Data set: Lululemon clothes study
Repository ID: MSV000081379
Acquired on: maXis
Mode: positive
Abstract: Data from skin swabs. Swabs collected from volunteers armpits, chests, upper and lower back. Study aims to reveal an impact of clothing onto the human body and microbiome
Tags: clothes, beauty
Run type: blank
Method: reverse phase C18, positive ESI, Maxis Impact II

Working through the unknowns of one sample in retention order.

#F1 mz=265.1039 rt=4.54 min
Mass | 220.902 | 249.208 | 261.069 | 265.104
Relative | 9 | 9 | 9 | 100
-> Best ion formula, uncertain: C12H18NaO5+. Another ion of the same compound would help confirm this.

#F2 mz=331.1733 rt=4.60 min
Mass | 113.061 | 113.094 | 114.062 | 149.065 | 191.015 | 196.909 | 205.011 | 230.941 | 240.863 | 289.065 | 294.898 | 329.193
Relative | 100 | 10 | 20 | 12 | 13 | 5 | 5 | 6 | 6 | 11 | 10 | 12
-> Best ion formula, uncertain: C16H27O7+. Another ion of the same compound would help confirm this.
Assigned peaks: 113.061: C6H9O2+; 113.094: C7H13O+

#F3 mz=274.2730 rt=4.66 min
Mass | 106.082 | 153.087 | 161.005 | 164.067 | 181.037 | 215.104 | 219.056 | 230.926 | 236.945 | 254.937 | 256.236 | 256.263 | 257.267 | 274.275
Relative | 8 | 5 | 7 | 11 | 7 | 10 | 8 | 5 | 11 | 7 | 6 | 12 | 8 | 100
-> Best ion formula, uncertain: C16H36NO2+.

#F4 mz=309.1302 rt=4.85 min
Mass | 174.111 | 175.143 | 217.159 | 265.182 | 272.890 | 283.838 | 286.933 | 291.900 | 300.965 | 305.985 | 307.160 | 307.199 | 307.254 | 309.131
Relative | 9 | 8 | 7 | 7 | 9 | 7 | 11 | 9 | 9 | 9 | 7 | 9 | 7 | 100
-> Best ion formula, uncertain: C14H22NaO6+. Another ion of the same compound would help confirm this.

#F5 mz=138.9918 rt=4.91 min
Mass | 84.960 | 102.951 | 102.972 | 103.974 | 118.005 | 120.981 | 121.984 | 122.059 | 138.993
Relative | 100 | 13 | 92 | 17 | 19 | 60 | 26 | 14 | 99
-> Likely calcium adduct ion: CaCH7O5+.

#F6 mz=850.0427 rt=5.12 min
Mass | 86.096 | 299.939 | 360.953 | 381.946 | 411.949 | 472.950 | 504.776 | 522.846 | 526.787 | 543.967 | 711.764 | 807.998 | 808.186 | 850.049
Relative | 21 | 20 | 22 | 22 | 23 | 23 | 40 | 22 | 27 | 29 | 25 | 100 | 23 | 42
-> Mass differences fit C3H6 to 807.998. Small ions: 86.096 C5H12N+. Often a marker: 86.096 (leucine or isoleucine immonium); isomers are possible. Formula: undetermined. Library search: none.

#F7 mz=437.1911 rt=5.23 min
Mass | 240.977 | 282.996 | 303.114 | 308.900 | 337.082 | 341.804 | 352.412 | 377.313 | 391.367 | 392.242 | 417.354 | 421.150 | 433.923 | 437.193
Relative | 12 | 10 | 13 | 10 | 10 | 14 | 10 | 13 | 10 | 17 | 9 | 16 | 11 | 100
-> Best ion formula, uncertain: C24H30NaO6+. Another ion of the same compound would help confirm this.

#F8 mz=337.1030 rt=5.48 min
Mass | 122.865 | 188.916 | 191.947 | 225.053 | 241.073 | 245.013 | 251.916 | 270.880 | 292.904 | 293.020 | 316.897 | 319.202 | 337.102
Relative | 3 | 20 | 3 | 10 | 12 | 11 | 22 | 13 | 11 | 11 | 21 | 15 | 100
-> Best ion formula, uncertain: C18H18NaO5+. Another ion of the same compound would help confirm this. Much of the strong signal is not assigned to this ion.

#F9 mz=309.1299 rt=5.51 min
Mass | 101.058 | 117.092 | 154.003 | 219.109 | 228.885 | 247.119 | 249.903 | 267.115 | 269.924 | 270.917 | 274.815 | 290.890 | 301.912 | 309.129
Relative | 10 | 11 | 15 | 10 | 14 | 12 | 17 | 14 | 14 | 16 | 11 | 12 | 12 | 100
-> Best ion formula, uncertain: C14H22NaO6+. Another ion of the same compound would help confirm this.

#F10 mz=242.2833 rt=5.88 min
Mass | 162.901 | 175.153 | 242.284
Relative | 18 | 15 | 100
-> Best ion formula, uncertain: C16H36N+. This scan alone may not settle the call.

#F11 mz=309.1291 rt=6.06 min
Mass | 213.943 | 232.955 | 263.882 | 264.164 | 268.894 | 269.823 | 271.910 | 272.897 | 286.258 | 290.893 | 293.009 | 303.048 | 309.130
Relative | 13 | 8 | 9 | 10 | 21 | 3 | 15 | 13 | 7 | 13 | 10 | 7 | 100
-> Best ion formula, uncertain: C14H22NaO6+. Another ion of the same compound would help confirm this.

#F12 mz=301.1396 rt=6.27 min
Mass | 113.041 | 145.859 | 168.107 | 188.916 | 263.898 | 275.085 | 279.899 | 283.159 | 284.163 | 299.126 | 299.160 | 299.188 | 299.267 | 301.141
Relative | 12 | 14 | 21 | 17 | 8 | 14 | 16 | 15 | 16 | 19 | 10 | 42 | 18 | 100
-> Best ion formula, uncertain: C16H22NaO4+. This scan alone may not settle the call.

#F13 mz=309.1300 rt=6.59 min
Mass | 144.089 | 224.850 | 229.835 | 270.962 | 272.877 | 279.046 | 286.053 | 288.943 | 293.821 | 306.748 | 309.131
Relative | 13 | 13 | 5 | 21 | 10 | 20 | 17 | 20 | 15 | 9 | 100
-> Best ion formula, uncertain: C14H22NaO6+. Another ion of the same compound would help confirm this.

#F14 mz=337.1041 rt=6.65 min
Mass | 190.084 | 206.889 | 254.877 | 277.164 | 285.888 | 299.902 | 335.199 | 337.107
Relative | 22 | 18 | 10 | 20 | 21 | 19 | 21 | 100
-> Best ion formula, uncertain: C18H18NaO5+. Another ion of the same compound would help confirm this.

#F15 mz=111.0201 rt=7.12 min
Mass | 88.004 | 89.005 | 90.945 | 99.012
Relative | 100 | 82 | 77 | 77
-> Best ion formula, uncertain: C2H8O3P+. Much of the strong signal is not assigned to this ion.

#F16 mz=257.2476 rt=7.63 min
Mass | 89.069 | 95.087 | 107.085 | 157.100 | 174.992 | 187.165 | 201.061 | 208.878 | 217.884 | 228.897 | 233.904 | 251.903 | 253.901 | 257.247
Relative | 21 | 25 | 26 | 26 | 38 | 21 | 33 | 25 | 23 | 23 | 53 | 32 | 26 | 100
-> Best ion formula, uncertain: C16H33O2+. This scan alone may not settle the call. Much of the strong signal is not assigned to this ion.

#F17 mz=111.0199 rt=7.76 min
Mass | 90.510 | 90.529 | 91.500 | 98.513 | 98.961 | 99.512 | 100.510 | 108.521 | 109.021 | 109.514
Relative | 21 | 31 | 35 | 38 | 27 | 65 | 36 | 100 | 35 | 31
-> Ion formula C2H8O3P+; adduct and structure open. This scan alone may not settle the call. Much of the strong signal is not assigned to this ion.

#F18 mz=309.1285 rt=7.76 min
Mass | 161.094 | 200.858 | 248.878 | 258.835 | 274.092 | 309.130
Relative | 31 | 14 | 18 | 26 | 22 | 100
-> Best ion formula, uncertain: C14H22NaO6+. Another ion of the same compound would help confirm this.

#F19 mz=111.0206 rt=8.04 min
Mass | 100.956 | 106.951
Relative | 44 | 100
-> Best ion formula, uncertain: C2H8O3P+. This scan alone may not settle the call.

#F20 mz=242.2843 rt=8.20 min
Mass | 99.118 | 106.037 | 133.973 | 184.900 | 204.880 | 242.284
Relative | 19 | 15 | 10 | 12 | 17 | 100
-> Ion formula C16H36N+; adduct and structure open.

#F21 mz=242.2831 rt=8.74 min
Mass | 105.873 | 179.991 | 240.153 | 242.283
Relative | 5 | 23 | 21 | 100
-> Best ion formula, uncertain: C16H36N+.

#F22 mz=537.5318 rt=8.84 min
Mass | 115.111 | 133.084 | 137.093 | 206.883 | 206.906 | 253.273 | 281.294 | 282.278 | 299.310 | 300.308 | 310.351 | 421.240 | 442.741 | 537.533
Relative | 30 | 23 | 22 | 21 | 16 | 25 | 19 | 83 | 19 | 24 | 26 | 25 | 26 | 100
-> Ion formula C34H69N2O2+; adduct and structure open. This scan alone may not settle the call. Much of the strong signal is not assigned to this ion.

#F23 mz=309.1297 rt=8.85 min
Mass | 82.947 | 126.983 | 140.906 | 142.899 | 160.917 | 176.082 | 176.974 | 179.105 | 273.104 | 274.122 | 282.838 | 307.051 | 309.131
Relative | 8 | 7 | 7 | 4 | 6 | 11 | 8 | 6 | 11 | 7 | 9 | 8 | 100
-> Best ion formula, uncertain: C14H22NaO6+. Another ion of the same compound would help confirm this.

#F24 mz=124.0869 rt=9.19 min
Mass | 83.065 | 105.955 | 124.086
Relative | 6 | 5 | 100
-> Ion formula C6H10N3+; adduct and structure open. This scan alone may not settle the call.

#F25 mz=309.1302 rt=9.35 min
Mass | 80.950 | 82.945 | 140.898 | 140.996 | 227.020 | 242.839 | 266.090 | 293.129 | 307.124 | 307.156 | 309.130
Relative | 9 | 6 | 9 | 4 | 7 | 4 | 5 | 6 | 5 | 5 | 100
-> Best ion formula, uncertain: C14H22NaO6+. Another ion of the same compound would help confirm this.

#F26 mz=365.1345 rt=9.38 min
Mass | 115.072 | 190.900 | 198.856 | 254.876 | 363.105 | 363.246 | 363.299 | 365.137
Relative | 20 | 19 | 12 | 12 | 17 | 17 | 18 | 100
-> Best ion formula, uncertain: C20H22NaO5+. Another ion of the same compound would help confirm this.

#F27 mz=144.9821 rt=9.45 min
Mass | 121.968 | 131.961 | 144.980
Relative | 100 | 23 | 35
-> Ion formula C5H2N2NaS+; adduct and structure open. This scan alone may not settle the call. Much of the strong signal is not assigned to this ion.

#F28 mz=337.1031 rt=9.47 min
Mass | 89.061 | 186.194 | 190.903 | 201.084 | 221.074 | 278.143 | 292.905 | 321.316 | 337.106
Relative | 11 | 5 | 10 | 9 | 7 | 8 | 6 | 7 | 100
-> Best ion formula, uncertain: C18H18NaO5+. Another ion of the same compound would help confirm this.

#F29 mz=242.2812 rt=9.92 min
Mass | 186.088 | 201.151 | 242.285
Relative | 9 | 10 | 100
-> Best ion formula, uncertain: C16H36N+. This scan alone may not settle the call.
